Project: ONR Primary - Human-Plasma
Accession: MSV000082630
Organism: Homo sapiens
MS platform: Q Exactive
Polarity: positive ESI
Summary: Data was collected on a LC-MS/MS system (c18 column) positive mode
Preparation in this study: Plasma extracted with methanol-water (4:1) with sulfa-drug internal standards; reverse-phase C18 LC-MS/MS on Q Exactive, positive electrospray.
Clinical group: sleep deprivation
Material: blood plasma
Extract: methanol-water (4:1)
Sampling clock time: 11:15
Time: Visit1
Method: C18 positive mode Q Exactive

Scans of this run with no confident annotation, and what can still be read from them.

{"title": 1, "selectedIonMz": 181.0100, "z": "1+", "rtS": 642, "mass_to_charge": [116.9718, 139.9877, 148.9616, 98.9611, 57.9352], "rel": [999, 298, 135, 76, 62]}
Likely inorganic or metal-containing ion. Estimated probability 0.80.

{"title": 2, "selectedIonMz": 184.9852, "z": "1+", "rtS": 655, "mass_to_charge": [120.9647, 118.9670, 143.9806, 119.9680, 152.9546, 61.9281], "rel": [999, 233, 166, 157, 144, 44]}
Likely inorganic or metal-containing ion. Estimated probability 0.80.

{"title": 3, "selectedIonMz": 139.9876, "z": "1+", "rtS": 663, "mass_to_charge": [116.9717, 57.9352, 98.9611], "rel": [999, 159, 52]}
Likely inorganic or metal-containing ion. Estimated probability 0.80.

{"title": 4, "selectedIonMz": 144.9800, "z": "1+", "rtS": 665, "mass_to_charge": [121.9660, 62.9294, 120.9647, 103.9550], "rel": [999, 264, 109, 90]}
Likely inorganic or metal-containing ion. A better scan would help confirm this. Estimated probability 0.78.

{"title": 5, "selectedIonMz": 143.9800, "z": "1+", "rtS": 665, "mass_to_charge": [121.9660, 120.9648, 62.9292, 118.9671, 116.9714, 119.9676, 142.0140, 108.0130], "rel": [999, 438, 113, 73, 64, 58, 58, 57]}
Likely inorganic or metal-containing ion. Estimated probability 0.80.

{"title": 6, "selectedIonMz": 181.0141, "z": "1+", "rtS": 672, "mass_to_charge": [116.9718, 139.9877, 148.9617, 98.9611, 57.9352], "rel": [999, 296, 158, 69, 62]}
Likely inorganic or metal-containing ion. Estimated probability 0.80.

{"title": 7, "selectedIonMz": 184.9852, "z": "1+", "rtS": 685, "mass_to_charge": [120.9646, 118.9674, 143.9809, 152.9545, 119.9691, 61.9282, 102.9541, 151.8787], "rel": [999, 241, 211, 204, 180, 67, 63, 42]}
Likely inorganic or metal-containing ion. Estimated probability 0.80.

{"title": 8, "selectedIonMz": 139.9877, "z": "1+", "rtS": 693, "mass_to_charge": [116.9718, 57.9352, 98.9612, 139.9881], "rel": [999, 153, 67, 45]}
Likely inorganic or metal-containing ion. Estimated probability 0.80.

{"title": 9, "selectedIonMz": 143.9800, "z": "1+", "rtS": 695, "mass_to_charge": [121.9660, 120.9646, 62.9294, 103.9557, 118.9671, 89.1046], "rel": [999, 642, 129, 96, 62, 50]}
Likely inorganic or metal-containing ion. Estimated probability 0.80.

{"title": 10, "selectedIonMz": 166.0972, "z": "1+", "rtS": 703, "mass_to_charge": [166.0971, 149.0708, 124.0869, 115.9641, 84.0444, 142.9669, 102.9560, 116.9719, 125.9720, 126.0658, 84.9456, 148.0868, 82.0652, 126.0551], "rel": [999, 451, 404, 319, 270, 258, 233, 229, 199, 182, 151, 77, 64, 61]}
Ion formula C8H12N3O+; adduct and structure open.

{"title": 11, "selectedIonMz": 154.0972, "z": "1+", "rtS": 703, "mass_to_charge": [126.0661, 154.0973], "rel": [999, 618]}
C7H12N3O+; most likely C7H11N3O as [M+H]+. No structure assigned. Estimated probability 0.80.
Structure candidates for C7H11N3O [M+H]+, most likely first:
  12% 4-ethoxy-6-methylpyrimidin-2-amine, CCOc1cc(C)nc(N)n1
  88% something else
Fragment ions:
  154.0973 = C7H12N3O+ (precursor)
  126.0661 = C5H8N3O+ (C2H4 lost)

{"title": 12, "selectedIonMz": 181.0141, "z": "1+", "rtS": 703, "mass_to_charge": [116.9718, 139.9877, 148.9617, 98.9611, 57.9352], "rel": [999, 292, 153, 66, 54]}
Likely inorganic or metal-containing ion. Estimated probability 0.80.

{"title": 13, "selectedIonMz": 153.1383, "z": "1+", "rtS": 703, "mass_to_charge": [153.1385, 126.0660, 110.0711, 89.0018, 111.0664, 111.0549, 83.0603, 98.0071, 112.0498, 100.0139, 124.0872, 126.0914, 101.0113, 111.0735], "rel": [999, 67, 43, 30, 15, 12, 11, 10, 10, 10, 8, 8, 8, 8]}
Tentative composition C9H17N2+. A better scan would help confirm this.

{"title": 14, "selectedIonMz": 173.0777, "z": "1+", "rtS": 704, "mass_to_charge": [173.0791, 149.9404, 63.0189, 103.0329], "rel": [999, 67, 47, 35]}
Likely inorganic or metal-containing ion. A better scan would help confirm this. Estimated probability 0.77.

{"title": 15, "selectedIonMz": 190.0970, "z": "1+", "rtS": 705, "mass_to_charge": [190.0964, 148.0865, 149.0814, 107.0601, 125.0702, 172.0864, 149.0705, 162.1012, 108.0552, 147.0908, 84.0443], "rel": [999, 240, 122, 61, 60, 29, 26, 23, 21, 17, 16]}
C10H12N3O+; most likely C10H11N3O as [M+H]+. No structure assigned. Estimated probability 0.90.
Fragment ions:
  190.0964 = C10H12N3O+ (precursor)
  172.0864 = C10H10N3+ (H2O lost)
  149.0705 = C8H9N2O+ (C2H3N lost)
  148.0865 = C8H10N3+ (C2H2O lost)
  147.0908 = C9H11N2+ (HNCO lost)
  125.0702 = C6H9N2O+ (C4H3N lost)
  108.0552 = C5H6N3+ (C5H6O lost)
  107.0601 = C6H7N2+ (C4H5NO lost)
  84.0443 = C4H6NO+

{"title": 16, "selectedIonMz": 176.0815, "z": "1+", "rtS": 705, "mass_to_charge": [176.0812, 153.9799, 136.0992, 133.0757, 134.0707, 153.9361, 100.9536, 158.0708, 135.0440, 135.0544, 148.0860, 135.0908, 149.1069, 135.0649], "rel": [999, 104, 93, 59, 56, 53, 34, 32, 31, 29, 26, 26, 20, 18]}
Tentative composition C9H10N3O+. A better scan would help confirm this.

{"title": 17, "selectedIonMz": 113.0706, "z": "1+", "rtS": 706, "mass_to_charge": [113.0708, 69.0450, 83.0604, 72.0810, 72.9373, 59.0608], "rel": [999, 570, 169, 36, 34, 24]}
[M+H]+ of C5H8N2O; best candidate, uncertain: OCCn1ccnc1. Likely class: Azoles. Estimated probability 0.58.
Structure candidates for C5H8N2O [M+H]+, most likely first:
  58% OCCn1ccnc1
  42% something else
Fragment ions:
  113.0708 = C5H9N2O+ (precursor)
  83.0604 = C4H7N2+ (CH2O lost)
  69.0450 = C3H5N2+ (C2H4O lost)
  59.0608 = C2H7N2+ (C3H2O lost)

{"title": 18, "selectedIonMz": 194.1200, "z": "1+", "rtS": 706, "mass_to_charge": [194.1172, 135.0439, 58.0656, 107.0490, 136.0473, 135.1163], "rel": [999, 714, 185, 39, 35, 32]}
C11H16NO2+; most likely C11H15NO2 as [M+H]+. No structure assigned. Estimated probability 0.86.
Structure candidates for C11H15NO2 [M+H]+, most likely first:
  17% Butyl 4-aminobenzoate, CCCCOC(=O)c1ccc(N)cc1
  4% pentyl pyridine-4-carboxylate, CCCCCOC(=O)c1ccncc1
  79% something else
Fragment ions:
  194.1172 = C11H16NO2+ (precursor)
  135.1163 = C10H15+ (CHNO2 lost)
  135.0439 = C8H7O2+ (C3H9N lost)
  107.0490 = C7H7O+ (C4H9NO lost)
  58.0656 = C3H8N+

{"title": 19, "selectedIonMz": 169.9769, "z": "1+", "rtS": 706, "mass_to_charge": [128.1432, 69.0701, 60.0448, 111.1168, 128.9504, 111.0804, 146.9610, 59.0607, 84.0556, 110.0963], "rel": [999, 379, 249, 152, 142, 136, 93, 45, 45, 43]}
Likely iron adduct ion: FeC4H6N2O2+. A better scan would help confirm this. Estimated probability 0.87.

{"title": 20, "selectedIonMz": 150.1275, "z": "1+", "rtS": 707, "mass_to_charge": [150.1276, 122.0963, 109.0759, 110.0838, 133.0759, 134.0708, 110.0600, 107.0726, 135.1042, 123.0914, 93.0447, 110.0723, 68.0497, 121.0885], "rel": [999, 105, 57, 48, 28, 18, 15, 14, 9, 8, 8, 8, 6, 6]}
Ion formula C10H16N+; adduct and structure open.

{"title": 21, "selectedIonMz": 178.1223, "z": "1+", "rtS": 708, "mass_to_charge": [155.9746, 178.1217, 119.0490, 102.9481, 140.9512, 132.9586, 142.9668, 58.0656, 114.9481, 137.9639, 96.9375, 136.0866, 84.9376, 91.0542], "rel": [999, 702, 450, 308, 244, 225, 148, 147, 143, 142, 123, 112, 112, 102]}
Tentative composition C11H16NO+. This spectrum alone may not be enough to confirm it.

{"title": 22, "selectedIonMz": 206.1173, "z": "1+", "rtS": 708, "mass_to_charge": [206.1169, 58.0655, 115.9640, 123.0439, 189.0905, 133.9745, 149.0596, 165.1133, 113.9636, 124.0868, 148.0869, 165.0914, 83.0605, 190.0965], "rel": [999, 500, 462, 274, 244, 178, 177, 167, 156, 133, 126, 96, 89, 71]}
Ion formula C12H16NO2+; adduct and structure open.

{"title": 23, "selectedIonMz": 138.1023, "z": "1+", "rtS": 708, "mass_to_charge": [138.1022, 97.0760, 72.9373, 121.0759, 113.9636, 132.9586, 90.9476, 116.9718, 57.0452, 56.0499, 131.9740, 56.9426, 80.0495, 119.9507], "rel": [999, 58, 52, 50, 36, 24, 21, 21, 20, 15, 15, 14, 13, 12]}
Ion formula C7H12N3+; adduct and structure open.

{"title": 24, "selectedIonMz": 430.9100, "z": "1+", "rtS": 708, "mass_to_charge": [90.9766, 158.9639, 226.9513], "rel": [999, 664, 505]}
Likely inorganic or metal-containing ion. Estimated probability 0.80.

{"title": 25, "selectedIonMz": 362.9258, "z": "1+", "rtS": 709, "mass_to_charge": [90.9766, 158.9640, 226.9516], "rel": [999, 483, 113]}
Likely salt cluster ion: C5H5O10Na6+. Estimated probability 0.94.

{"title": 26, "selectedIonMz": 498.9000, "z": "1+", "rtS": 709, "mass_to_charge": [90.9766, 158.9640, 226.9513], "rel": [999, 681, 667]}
Likely salt cluster ion: C7H3O10F6Na6+. Estimated probability 0.96.

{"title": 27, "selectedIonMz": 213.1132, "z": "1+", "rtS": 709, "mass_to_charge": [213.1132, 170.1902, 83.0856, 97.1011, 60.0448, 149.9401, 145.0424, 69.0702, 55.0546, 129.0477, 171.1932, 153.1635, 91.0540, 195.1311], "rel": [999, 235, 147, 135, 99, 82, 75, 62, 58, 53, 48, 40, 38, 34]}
Likely inorganic or metal-containing ion. A better scan would help confirm this. Estimated probability 0.78.

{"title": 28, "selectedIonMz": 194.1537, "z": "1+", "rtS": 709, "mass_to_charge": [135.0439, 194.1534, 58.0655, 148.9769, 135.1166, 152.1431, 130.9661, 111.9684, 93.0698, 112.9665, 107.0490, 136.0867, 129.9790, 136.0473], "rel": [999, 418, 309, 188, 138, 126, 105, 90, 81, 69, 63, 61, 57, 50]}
C12H20NO+; most likely C12H19NO as [M+H]+. No structure assigned.

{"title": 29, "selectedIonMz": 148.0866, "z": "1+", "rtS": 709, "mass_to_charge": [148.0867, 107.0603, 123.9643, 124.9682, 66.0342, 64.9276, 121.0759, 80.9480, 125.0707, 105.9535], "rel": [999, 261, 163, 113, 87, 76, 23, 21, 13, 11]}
Ion formula C8H10N3+; adduct and structure open.
